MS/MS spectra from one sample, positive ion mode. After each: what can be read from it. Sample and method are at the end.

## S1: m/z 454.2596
98.060 999 C5H8NO+
128.107 968 C7H14NO+
110.096 799 C7H12N+
396.248 724
99.044 518 C5H7O2+
109.065 500 C7H9O+
154.086 498 C8H12NO2+
129.111 473
111.100 337
209.136 332
299.193 282
208.134 280 C12H18NO2+
99.063 278
316.220 262 C24H28+•
Interpretation: Ion formula probably C27H36NO5+. Estimated probability 0.81. Retention time: 481 s.

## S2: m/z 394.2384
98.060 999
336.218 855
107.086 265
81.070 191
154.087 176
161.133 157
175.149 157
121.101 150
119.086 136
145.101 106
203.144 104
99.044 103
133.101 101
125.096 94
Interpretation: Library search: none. No confident formula. Low-mass fragments fit 161.133 C12H17+, 154.087 C8H12NO2+, 145.101 C11H13+, 133.101 C10H13+, 125.096 C8H13O+, 121.101 C9H13+, 119.086 C9H11+, 107.086 C8H11+, 99.044 C5H7O2+, 98.060 C5H8NO+, 81.070 C6H9+. Retention time: 482 s.

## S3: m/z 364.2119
98.060 999 C5H8NO+
306.207 994 C18H28NO3+ (C2H2O2 lost)
95.085 338 C7H11+
208.133 320 C12H18NO2+
137.096 255 C9H13O+
173.132 232 C13H17+
107.085 154 C8H11+
97.065 140 C6H9O+
154.086 131 C8H12NO2+
99.044 127 C5H7O2+
191.143 104 C13H19O+
109.064 102 C7H9O+
115.075 95 C6H11O2+
109.101 89 C8H13+
Interpretation: Ion formula probably C20H30NO5+. Estimated probability 0.89. Retention time: 483 s.

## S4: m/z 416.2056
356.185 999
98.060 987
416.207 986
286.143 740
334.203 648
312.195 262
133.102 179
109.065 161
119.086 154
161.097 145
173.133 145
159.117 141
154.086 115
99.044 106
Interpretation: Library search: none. No confident formula. Low-mass fragments fit 173.133 C13H17+, 159.117 C12H15+, 154.086 C8H12NO2+, 133.102 C10H13+, 119.086 C9H11+, 109.065 C7H9O+, 99.044 C5H7O2+, 98.060 C5H8NO+. Retention time: 485 s.

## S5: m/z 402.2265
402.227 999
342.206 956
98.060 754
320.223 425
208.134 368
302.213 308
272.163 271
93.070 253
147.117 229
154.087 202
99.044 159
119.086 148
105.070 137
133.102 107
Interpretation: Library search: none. Candidate ion formulas, none certain: C23H32NO5+ (score 0.15, explains 91%). Neutral losses: C2H4O2 to 342.206. Low-mass fragments fit 154.087 C8H12NO2+, 147.117 C11H15+, 133.102 C10H13+, 119.086 C9H11+, 105.070 C8H9+, 99.044 C5H7O2+, 98.060 C5H8NO+, 93.070 C7H9+. Retention time: 485 s.

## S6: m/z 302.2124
98.061 999 C5H8NO+
119.086 989
105.071 985 C8H9+
147.118 654
110.097 634 C7H12N+
107.086 373 C8H11+
79.055 363 C6H7+
302.215 354
93.070 350 C7H9+
133.102 346
145.102 343
81.070 332 C6H9+
128.108 319
69.070 259 C5H9+
Interpretation: Ion C19H28NO2+, likely [M+H]+ of C19H27NO2; structure open. Estimated probability 0.85. Retention time: 485 s.

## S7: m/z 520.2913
460.269 999 C26H38NO6+ (C2H4O2 lost)
98.060 880 C5H8NO+
154.086 669 C8H12NO2+
442.259 443 C26H36NO5+ (C2H6O3 lost)
268.154 252 C14H22NO4+
128.107 236 C7H14NO+
208.133 201 C12H18NO2+
110.096 189 C7H12N+
99.044 170 C5H7O2+
180.139 152 C11H18NO+
150.091 143 C9H12NO+
107.086 129 C8H11+
159.117 128 C12H15+
199.148 127 C15H19+
Interpretation: [M+H]+ of C28H41NO8; a weak lead is CC(=O)OC(C)C=CC(=O)NC1CC(C)C(CC=C(C)C=CC2OC(CC=O)CC3(CO3)C2O)OC1C or something close to it. Estimated probability 0.51. Retention time: 486 s.
Possible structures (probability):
- Thailanstatin D, CC(=O)OC(C)C=CC(=O)NC1CC(C)C(CC=C(C)C=CC2CC3(CO3)CC(CC(=O)O)O2)OC1C as [M+H]+, p=20%
- CC(=O)OC(C)C=CC(=O)NC1CC(C)C(CC=C(C)C=CC2OC(CC(=O)O)CC(CO)C2O)OC1C as [M+H-H2O]+, p=4%
- CC(=O)OC(C)C=CC(=O)NC1CC(C)C(CC=C(C)C=CC2OC(CC=O)CC3(CO3)C2O)OC1C as [M+H]+, p=4%
- other, p=72%

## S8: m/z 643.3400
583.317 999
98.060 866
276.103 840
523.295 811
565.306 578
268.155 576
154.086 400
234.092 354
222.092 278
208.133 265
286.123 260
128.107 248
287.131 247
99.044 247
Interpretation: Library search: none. Candidate ion formulas, none certain: C38H47N2O7+ (score 0.18, explains 100%). Neutral losses: C2H4O2 to 583.317. Low-mass fragments fit 154.086 C8H12NO2+, 128.107 C7H14NO+, 99.044 C5H7O2+, 98.060 C5H8NO+. Retention time: 488 s.

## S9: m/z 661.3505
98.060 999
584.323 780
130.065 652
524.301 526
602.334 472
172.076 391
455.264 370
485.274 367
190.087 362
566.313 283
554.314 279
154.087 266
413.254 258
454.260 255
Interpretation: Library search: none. No confident formula. Low-mass fragments fit 154.087 C8H12NO2+, 130.065 C9H8N+, 98.060 C5H8NO+. Commonly read as 130.065 (indole methylene), though other structures fit. Retention time: 489 s.

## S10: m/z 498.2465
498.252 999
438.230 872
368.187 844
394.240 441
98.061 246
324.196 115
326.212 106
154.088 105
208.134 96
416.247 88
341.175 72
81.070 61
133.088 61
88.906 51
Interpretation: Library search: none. No confident formula. Low-mass fragments fit 98.061 C5H8NO+, 81.070 C6H9+. Retention time: 491 s.

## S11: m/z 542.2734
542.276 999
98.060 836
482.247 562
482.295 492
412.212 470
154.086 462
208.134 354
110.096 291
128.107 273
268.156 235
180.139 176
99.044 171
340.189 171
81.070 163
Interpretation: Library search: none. No confident formula. Low-mass fragments fit 154.086 C8H12NO2+, 128.107 C7H14NO+, 110.096 C7H12N+, 99.044 C5H7O2+, 98.060 C5H8NO+, 81.070 C6H9+. Retention time: 492 s.

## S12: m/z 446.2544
98.060 999 C5H8NO+
208.133 399 C12H18NO2+
209.136 393
99.063 227
99.044 220 C5H7O2+
154.086 219 C8H12NO2+
385.257 217
429.247 148
93.070 95 C7H9+
155.089 94
83.049 87 C5H7O+
150.091 79 C9H12NO+
107.085 70 C8H11+
133.101 69 C10H13+
Interpretation: Ion formula probably C25H36NO6+. Estimated probability 0.53. Retention time: 493 s.

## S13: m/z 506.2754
447.257 999
98.060 798 C5H8NO+
154.086 551 C8H12NO2+
429.246 395 C22H37O8+ (C5H3N lost)
385.257 358 C21H37O6+
208.133 296 C12H18NO2+
209.136 291
99.044 217 C5H7O2+
155.089 195
128.106 177 C7H14NO+
110.096 170 C7H12N+
99.063 167
269.157 164
268.154 115 C14H22NO4+
Interpretation: Ion C27H40NO8+, likely [M+H]+ of C27H39NO8; structure open. Estimated probability 0.81. Retention time: 493 s.

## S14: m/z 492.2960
98.060 999 C5H8NO+
396.255 571
154.086 450 C8H12NO2+
492.298 448 C27H42NO7+ (precursor)
432.277 312
208.133 296 C12H18NO2+
128.107 273 C7H14NO+
110.096 246 C7H12N+
316.229 217
95.049 167 C6H7O+
159.117 156 C12H15+
180.138 153 C11H18NO+
187.111 141 C13H15O+
150.092 137 C9H12NO+
Interpretation: [M+H]+ of C27H41NO7; a weak lead is CC(=O)OC(C)C=CC(=O)NC1CC(C)C(CC=C(C)C=CC2OC(C)CC3(CO3)C2O)OC1C or something close to it. Estimated probability 0.51. Retention time: 493 s.

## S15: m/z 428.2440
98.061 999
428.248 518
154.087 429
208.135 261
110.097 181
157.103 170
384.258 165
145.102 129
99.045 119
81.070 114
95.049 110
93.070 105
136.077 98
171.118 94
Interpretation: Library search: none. No confident formula. Low-mass fragments fit 145.102 C11H13+, 98.061 C5H8NO+, 95.049 C6H7O+, 93.070 C7H9+, 81.070 C6H9+. Retention time: 494 s.

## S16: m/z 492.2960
98.060 999 C5H8NO+
396.255 916
154.086 474 C8H12NO2+
432.277 419
128.107 345 C7H14NO+
110.096 273 C7H12N+
268.155 263 C14H22NO4+
414.265 234 C25H36NO4+ (C2H6O3 lost)
208.134 187 C12H18NO2+
99.044 187 C5H7O2+
187.112 175 C13H15O+
180.139 169 C11H18NO+
95.049 150 C6H7O+
121.065 145 C8H9O+
Interpretation: [M+H]+ of C27H41NO7; a weak lead is CC(=O)OC(C)C=CC(=O)NC1CC(C)C(CC=C(C)C=CC2OC(C)CC3(CO3)C2O)OC1C or something close to it. Estimated probability 0.51. Retention time: 497 s.

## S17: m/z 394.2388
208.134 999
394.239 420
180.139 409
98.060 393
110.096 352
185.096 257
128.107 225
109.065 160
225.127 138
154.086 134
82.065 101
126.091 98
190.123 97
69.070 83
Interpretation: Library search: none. Candidate ion formulas, none certain: C25H32NO3+ (score 0.86, explains 97%). Assuming C25H32NO3+: assigned ions: 225.127 C16H17O+, 208.134 C12H18NO2+, 190.123 C12H16NO+, 185.096 C13H13O+, 180.139 C11H18NO+, 154.086 C8H12NO2+, 128.107 C7H14NO+, 126.091 C7H12NO+, 110.096 C7H12N+, 109.065 C7H9O+, 98.060 C5H8NO+, 82.065 C5H8N+, 69.070 C5H9+. Retention time: 497 s.

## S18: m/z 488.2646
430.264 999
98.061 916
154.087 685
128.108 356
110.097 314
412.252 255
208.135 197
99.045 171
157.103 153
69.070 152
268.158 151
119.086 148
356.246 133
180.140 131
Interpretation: Composition C27H38NO7+; not identified further. A better scan would help confirm this. Retention time: 501 s.

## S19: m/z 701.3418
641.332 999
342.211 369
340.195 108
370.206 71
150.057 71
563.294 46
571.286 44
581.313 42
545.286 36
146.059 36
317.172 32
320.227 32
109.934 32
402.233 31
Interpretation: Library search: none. Candidate ion formulas, none certain: C41H47F2N2O6+ (score 0.84, explains 85%). If right, neutral C41H46F2N2O6, [M+H]+. Retention time: 501 s.

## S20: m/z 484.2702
98.060 999 C5H8NO+
154.086 663 C8H12NO2+
424.249 461 C26H34NO4+ (C2H4O2 lost)
128.107 286 C7H14NO+
380.259 279 C25H34NO2+
327.196 236 C21H27O3+
309.185 233 C21H25O2+
110.096 232 C7H12N+
269.154 197 C18H21O2+
99.044 194 C5H7O2+
157.101 188 C12H13+
344.222 172 C21H30NO3+
225.164 167 C17H21+
136.076 161 C8H10NO+
Interpretation: [M+H-2H2O]+ of C28H41NO8; a weak lead is Thailanstatin D, CC(=O)OC(C)C=CC(=O)NC1CC(C)C(CC=C(C)C=CC2CC3(CO3)CC(CC(=O)O)O2)OC1C or something close to it. Estimated probability 0.50. Retention time: 503 s.

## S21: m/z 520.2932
460.270 999 C26H38NO6+ (C2H4O2 lost)
154.086 396 C8H12NO2+
98.060 357 C5H8NO+
318.207 265 C19H28NO3+
128.107 234 C7H14NO+
442.260 191 C26H36NO5+ (C2H6O3 lost)
110.097 185 C7H12N+
268.155 147 C14H22NO4+
159.117 136 C12H15+
180.139 125 C11H18NO+
208.134 116 C12H18NO2+
145.101 103 C11H13+
300.197 84 C19H26NO2+
157.101 71 C12H13+
Interpretation: [M+H]+ of C28H41NO8; a weak lead is CC(=O)OC(C)C=CC(=O)NC1CC(C)C(CC=C(C)C=CC2OC(CC=O)CC3(CO3)C2O)OC1C or something close to it. Estimated probability 0.51. Retention time: 504 s.
Possible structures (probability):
- Thailanstatin D, CC(=O)OC(C)C=CC(=O)NC1CC(C)C(CC=C(C)C=CC2CC3(CO3)CC(CC(=O)O)O2)OC1C as [M+H]+, p=20%
- CC(=O)OC(C)C=CC(=O)NC1CC(C)C(CC=C(C)C=CC2OC(CC(=O)O)CC(CO)C2O)OC1C as [M+H-H2O]+, p=4%
- CC(=O)OC(C)C=CC(=O)NC1CC(C)C(CC=C(C)C=CC2OC(CC=O)CC3(CO3)C2O)OC1C as [M+H]+, p=4%
- other, p=72%

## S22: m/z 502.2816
154.086 999 C8H12NO2+
98.060 960 C5H8NO+
442.259 904 C26H36NO5+ (C2H4O2 lost)
128.107 474 C7H14NO+
110.096 378 C7H12N+
180.139 244 C11H18NO+
362.233 224 C21H32NO4+
268.155 215 C14H22NO4+
141.055 202 C7H9O3+
99.044 194 C5H7O2+
199.148 190 C15H19+
159.117 185 C12H15+
327.196 167 C21H27O3+
208.134 155 C12H18NO2+
Interpretation: [M+H-H2O]+ of C28H41NO8; a weak lead is CC(=O)OC(C)C=CC(=O)NC1CC(C)C(CC=C(C)C=CC2OC(CC=O)CC3(CO3)C2O)OC1C or something close to it. Estimated probability 0.51. Retention time: 504 s.
Possible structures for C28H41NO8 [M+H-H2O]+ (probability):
- Thailanstatin D, CC(=O)OC(C)C=CC(=O)NC1CC(C)C(CC=C(C)C=CC2CC3(CO3)CC(CC(=O)O)O2)OC1C, p=19%
- CC(=O)OC(C)C=CC(=O)NC1CC(C)C(CC=C(C)C=CC2OC(CC=O)CC3(CO3)C2O)OC1C, p=7%
- Spliceostatin D, C=C1CC(CC(=O)O)OC(C=CC(C)=CCC2OC(C)C(NC(=O)C=CC(C)OC(C)=O)CC2C)C1O, p=6%
- other, p=68%

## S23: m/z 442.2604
98.060 999 C5H8NO+
154.087 480 C8H12NO2+
180.139 235 C11H18NO+
141.055 205 C7H9O3+
99.063 188
110.096 186 C7H12N+
67.054 185 C5H7+
155.090 177
181.142 176
81.033 133 C5H5O+
95.049 121 C6H7O+
399.274 111
158.105 108
159.117 106 C12H15+
Interpretation: Ion formula probably C26H36NO5+. May be an in-source fragment. Estimated probability 0.68. Retention time: 504 s.

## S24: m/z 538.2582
98.060 999 C5H8NO+
478.236 531 C26H37ClNO5+ (C2H4O2 lost)
442.260 389 C26H36NO5+ (C2H5ClO2 lost)
154.086 381 C8H12NO2+
221.118 288 C13H17O3+
128.107 201 C7H14NO+
99.044 193 C5H7O2+
123.080 186 C8H11O+
110.096 168 C7H12N+
150.091 163 C9H12NO+
502.280 159 C28H40NO7+ (HCl lost)
95.049 158 C6H7O+
268.155 155 C14H22NO4+
159.117 152 C12H15+
Interpretation: Ion formula probably C28H41ClNO7+. This ion alone may not settle the call. Estimated probability 0.88. Retention time: 509 s.

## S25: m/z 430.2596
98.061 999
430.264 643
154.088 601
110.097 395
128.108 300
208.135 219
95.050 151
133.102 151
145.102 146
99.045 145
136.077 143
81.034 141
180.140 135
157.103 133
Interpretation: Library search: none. No confident formula. Low-mass fragments fit 99.045 C5H7O2+, 98.061 C5H8NO+, 95.050 C6H7O+, 81.034 C5H5O+. Retention time: 512 s.

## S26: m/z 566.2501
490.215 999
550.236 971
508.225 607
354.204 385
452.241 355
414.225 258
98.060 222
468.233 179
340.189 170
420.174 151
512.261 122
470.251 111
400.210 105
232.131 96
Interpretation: Composition C27H42ClNNaO8+; not identified further. A better scan would help confirm this. Retention time: 513 s.

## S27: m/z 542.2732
542.272 999 C28H41NNaO8+ (precursor)
412.210 622
482.252 558 C26H37NNaO6+ (C2H4O2 lost)
340.189 514 C19H27NNaO3+
400.210 279
394.236 159
438.262 141
98.060 100 C5H8NO+
460.271 95 C26H38NO6+ (C2H3NaO2 lost)
454.256 82 C25H37NNaO5+ (C3H4O3 lost)
208.133 79 C12H18NO2+
420.252 70
270.146 68 C15H21NNaO2+
350.210 61 C21H29NNaO2+
Interpretation: [M+Na]+ of C28H41NO8; a weak lead is Thailanstatin D, CC(=O)OC(C)C=CC(=O)NC1CC(C)C(CC=C(C)C=CC2CC3(CO3)CC(CC(=O)O)O2)OC1C or something close to it. Estimated probability 0.51. Retention time: 515 s.
Possible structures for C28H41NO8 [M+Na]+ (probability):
- Thailanstatin D, CC(=O)OC(C)C=CC(=O)NC1CC(C)C(CC=C(C)C=CC2CC3(CO3)CC(CC(=O)O)O2)OC1C, p=28%
- Spliceostatin D, C=C1CC(CC(=O)O)OC(C=CC(C)=CCC2OC(C)C(NC(=O)C=CC(C)OC(C)=O)CC2C)C1O, p=7%
- C=C1OC12CC(C)(O)OC(C=CC(C)=CCC1OC(C)C(NC(=O)C=CC(C)OC(C)=O)CC1C)C2O, p=5%
- other, p=60%

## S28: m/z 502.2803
154.086 999 C8H12NO2+
442.259 861 C26H36NO5+ (C2H4O2 lost)
98.060 684 C5H8NO+
362.233 470 C21H32NO4+
128.107 394 C7H14NO+
304.191 312 C18H26NO3+
110.096 308 C7H12N+
180.139 240 C11H18NO+
199.148 180 C15H19+
99.044 168 C5H7O2+
93.070 168 C7H9+
131.086 168 C10H11+
121.101 168 C9H13+
147.117 155 C11H15+
Interpretation: [M+H-H2O]+ of C28H41NO8; a weak lead is CC(=O)OC(C)C=CC(=O)NC1CC(C)C(CC=C(C)C=CC2OC(CC=O)CC3(CO3)C2O)OC1C or something close to it. Estimated probability 0.51. Retention time: 516 s.
Possible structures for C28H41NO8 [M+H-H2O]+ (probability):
- Thailanstatin D, CC(=O)OC(C)C=CC(=O)NC1CC(C)C(CC=C(C)C=CC2CC3(CO3)CC(CC(=O)O)O2)OC1C, p=19%
- CC(=O)OC(C)C=CC(=O)NC1CC(C)C(CC=C(C)C=CC2OC(CC=O)CC3(CO3)C2O)OC1C, p=7%
- Spliceostatin D, C=C1CC(CC(=O)O)OC(C=CC(C)=CCC2OC(C)C(NC(=O)C=CC(C)OC(C)=O)CC2C)C1O, p=6%
- other, p=68%

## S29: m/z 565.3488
460.269 999 C26H38NO6+
442.259 431
154.086 302 C8H12NO2+
98.060 268 C5H8NO+
268.155 139 C14H22NO4+
208.133 110 C12H18NO2+
109.065 94 C7H9O+
520.290 78 C28H42NO8+ (C2H7N lost)
128.107 67 C7H14NO+
410.234 66
502.279 62 C28H40NO7+ (C2H9NO lost)
362.233 60 C21H32NO4+
199.148 54 C15H19+
159.117 53 C12H15+
Interpretation: Ion C30H49N2O8+, likely [M+NH4]+ of C30H45NO8; structure open. Estimated probability 0.77. Retention time: 517 s.
Possible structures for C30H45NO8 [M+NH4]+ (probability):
- CC(C=CC1CC2(CO2)CC(CC(=O)O)O1)=CCC1OC(C)C(NC(=O)C=CC(C)OC(=O)C(C)C)CC1C (in silico), p=9%
- COC(=O)CC1CC2(CO2)C(C)C(C=CC(C)=CCC2OC(C)C(NC(=O)C=CC(C)OC(C)=O)CC2C)O1, p=6%
- CCC(=O)CC1CC2(CO2)C(O)C(C=CC(C)=CCC2OC(C)C(NC(=O)C=CC(C)OC(C)=O)CC2C)O1, p=6%
- other, p=79%

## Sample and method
Organism or sample type: Burkholderia
MS platform: Orbitrap ID-X
Study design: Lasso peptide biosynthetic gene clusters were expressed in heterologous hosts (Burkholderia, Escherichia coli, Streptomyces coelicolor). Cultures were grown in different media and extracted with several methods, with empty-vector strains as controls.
Sample: method: Orbitrap ID-X LC-MS/MS; medium: M9; extract: butanol
Dataset: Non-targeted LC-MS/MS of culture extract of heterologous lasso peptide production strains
